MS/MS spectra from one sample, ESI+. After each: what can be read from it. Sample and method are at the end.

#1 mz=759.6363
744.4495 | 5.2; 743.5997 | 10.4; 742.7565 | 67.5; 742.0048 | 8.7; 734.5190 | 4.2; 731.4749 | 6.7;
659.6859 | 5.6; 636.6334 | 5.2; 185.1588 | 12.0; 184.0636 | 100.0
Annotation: Ion formula probably C43H88N2O6P+. Retention 1309 s.

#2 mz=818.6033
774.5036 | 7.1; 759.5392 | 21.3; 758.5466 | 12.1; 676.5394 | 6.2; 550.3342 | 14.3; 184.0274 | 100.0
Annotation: Probably PC O-40:7, C48H84NO7P, as [M+H]+. A better scan would help confirm this. Retention 1256 s.
Annotated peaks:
- 184.0274 C8H9O3P+•
- 758.5466 C45H77NO6P+ loss of C3H8O

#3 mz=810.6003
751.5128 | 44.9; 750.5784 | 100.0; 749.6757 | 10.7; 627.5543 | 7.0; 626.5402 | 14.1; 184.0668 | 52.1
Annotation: A weak lead: PC 38:4, C46H84NO8P, [M+H]+. Retention 1251 s.
Annotated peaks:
- 750.5784 C44H81NO6P+ loss of C2H4O2

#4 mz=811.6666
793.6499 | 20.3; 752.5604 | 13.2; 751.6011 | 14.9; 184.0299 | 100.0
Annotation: Ion formula probably C47H92N2O6P+. A better scan would help confirm this. Retention 1345 s.

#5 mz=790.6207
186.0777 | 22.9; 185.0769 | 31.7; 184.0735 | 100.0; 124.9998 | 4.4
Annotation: Probably PC 36:1, C44H86NO8P, as [M+H]+. The selected precursor is its M+2 isotope peak. Retention 1318 s.

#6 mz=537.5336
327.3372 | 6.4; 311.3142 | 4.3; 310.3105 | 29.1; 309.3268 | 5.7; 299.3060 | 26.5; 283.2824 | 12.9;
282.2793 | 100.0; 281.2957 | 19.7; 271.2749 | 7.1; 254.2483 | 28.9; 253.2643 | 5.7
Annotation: [M+H]+ of C34H68N2O2; a weak lead is N-[2-(hexadecanoylamino)ethyl]hexadecanamide, CCCCCCCCCCCCCCCC(=O)NCCNC(=O)CCCCCCCCCCCCCCC or something close to it. Likely class: Fatty Acyls. Retention 1273 s.
Annotated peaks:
- 253.2643 C16H33N2+
- 254.2483 C16H32NO+
- 271.2749 C16H35N2O+
- 281.2957 C18H37N2+
- 282.2793 C18H36NO+
- 299.3060 C18H39N2O+
- 309.3268 C20H41N2+
- 310.3105 C20H40NO+
- 327.3372 C20H43N2O+
Ranked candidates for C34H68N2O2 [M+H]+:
- N-[2-(hexadecanoylamino)ethyl]hexadecanamide, CCCCCCCCCCCCCCCC(=O)NCCNC(=O)CCCCCCCCCCCCCCC 56%
- CCCCCCCCCCCCCCCCCC(=O)NCCNC(=O)CCCCCCCCCCCCC (in silico) 4%
- other 40%

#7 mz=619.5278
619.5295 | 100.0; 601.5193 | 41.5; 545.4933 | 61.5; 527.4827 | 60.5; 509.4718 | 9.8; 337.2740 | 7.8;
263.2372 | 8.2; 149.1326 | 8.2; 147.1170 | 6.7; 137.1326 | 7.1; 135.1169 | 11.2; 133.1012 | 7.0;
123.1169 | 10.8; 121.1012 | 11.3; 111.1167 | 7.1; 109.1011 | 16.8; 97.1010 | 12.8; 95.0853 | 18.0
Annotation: C39H71O5+; most likely C39H70O5 as [M+H]+. No structure assigned. Retention 1342 s.
Annotated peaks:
- 95.0853 C7H11+
- 97.1010 C7H13+
- 109.1011 C8H13+
- 111.1167 C8H15+
- 121.1012 C9H13+
- 123.1169 C9H15+
- 133.1012 C10H13+
- 135.1169 C10H15+
- 137.1326 C10H17+
- 147.1170 C11H15+
- 149.1326 C11H17+
- 263.2372 C18H31O+
- 337.2740 C21H37O3+
- 509.4718 C36H61O+
- 527.4827 C36H63O2+ loss of C3H8O3
- 545.4933 C36H65O3+ loss of C3H6O2
- 601.5193 C39H69O4+ loss of H2O
- 619.5295 C39H71O5+ precursor

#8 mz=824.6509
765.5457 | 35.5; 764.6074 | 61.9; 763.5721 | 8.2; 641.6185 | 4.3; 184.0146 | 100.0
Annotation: Ion formula probably C48H91NO7P+. A better scan would help confirm this. Retention 1348 s.
Annotated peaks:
- 764.6074 C46H85O6P+•

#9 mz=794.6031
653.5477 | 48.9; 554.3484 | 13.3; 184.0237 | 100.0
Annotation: Ion formula probably C46H85NO7P+. A better scan would help confirm this. Retention 1253 s.

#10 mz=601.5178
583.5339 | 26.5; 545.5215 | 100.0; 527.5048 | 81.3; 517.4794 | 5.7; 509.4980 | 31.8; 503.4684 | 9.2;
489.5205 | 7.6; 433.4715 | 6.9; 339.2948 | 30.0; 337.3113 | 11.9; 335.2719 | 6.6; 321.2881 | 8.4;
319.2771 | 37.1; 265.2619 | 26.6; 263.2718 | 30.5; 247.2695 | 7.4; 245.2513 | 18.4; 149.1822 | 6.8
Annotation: Ion formula probably C39H69O4+. Some main peaks are unassigned, so the spectrum may be mixed. Retention 1339 s.

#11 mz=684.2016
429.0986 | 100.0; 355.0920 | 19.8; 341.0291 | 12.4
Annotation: Reads as siloxane background ion. A better scan would help confirm this. Retention 1294 s.

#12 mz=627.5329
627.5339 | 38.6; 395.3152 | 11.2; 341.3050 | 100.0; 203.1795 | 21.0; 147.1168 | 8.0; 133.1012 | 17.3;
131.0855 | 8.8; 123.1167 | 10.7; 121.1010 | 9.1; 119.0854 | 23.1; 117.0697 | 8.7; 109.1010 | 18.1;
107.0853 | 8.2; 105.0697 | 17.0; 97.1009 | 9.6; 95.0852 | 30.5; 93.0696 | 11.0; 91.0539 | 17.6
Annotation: Ion formula probably C41H71O4+. Retention 1255 s.
Annotated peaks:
- 91.0539 C7H7+
- 93.0696 C7H9+
- 95.0852 C7H11+
- 97.1009 C7H13+
- 105.0697 C8H9+
- 107.0853 C8H11+
- 109.1010 C8H13+
- 117.0697 C9H9+
- 119.0854 C9H11+
- 121.1010 C9H13+
- 123.1167 C9H15+
- 131.0855 C10H11+
- 133.1012 C10H13+
- 147.1168 C11H15+
- 203.1795 C15H23+
- 341.3050 C21H41O3+
- 395.3152 C24H43O4+
- 627.5339 C41H71O4+ precursor

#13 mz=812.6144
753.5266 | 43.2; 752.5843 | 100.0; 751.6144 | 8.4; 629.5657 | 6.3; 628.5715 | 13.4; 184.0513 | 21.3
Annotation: Composition C46H87NO8P+; not identified further. A better scan would help confirm this. Some main peaks are unassigned, so the spectrum may be mixed. Retention 1308 s.

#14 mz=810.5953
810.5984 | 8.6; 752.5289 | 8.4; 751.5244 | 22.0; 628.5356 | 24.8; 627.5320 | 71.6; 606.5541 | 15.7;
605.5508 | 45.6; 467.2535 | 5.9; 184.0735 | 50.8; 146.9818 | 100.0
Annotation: Composition C44H86NNaO8P+; not identified further. A better scan would help confirm this. Retention 1313 s.
Annotated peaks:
- 146.9818 C2H5NaO4P+
- 467.2535 C23H41NaO6P+
- 605.5508 C39H73O4+
- 751.5244 C41H77NaO8P+ loss of C3H9N
- 810.5984 C44H86NNaO8P+ precursor

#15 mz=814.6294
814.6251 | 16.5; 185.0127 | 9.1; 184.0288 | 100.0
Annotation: Composition C46H89NO8P+; not identified further. Likely class: Glycerophospholipids. A better scan would help confirm this. Retention 1334 s.
Annotated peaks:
- 184.0288 C8H9O3P+•
- 814.6251 C46H89NO8P+ precursor

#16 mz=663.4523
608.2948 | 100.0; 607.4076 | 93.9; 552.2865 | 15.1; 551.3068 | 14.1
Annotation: Composition C42H64O4P+; not identified further. A better scan would help confirm this. Some main peaks are unassigned, so the spectrum may be mixed. Retention 1258 s.

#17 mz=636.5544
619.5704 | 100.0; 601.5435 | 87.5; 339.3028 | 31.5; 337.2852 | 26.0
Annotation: Ion formula probably C39H74NO5+. A better scan would help confirm this. Some main peaks are unassigned, so the spectrum may be mixed. Retention 1349 s.

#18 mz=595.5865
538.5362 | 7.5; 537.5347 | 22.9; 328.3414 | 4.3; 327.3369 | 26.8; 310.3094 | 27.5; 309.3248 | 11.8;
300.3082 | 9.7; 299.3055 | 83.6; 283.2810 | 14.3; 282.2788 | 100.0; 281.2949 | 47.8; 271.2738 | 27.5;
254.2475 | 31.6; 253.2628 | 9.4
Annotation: Formula candidates: C36H75N4O2+, score 0.21. Retention 1275 s.

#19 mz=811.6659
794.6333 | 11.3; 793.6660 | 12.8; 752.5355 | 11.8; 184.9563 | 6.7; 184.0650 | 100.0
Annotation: Probably SM 42:3;O2, C47H91N2O6P, as [M+H]+. A better scan would help confirm this. Retention 1317 s.

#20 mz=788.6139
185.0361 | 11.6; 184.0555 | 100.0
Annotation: Ion formula probably C44H87NO8P+. Some main peaks are unassigned, so the spectrum may be mixed. Retention 1332 s.

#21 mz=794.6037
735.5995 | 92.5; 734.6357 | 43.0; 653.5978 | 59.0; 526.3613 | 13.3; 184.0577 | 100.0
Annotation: Ion formula probably C46H85NO7P+. Retention 1286 s.

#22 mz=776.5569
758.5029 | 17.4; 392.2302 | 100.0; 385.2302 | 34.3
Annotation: Ion formula probably C45H79NO7P+. A better scan would help confirm this. Retention 1287 s.

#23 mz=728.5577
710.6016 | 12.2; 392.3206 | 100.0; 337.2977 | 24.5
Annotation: Probably PE 36:1, C41H80NO8P, as [M+H-H2O]+. A better scan would help confirm this. Retention 1315 s.

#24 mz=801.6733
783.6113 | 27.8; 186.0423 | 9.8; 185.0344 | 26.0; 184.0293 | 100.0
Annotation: Probably SM 41:2;O2, C46H91N2O6P, as [M+H]+. The selected precursor is its M+2 isotope peak. Retention 1347 s.

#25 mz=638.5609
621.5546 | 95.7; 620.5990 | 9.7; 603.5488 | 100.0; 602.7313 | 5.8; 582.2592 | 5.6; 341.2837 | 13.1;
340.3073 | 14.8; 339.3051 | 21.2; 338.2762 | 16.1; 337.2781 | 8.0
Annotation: Ion formula probably C39H74NO5+. The selected precursor is its M+2 isotope peak. Retention 1343 s.

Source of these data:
Source: Homo sapiens
Study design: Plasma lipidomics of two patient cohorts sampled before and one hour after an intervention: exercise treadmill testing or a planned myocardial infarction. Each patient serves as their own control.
Sample: material: plasma; method: LC-MS positive mode, Orbitrap Velos, CSH column; extract: modified Folch chloroform/methanol
Title: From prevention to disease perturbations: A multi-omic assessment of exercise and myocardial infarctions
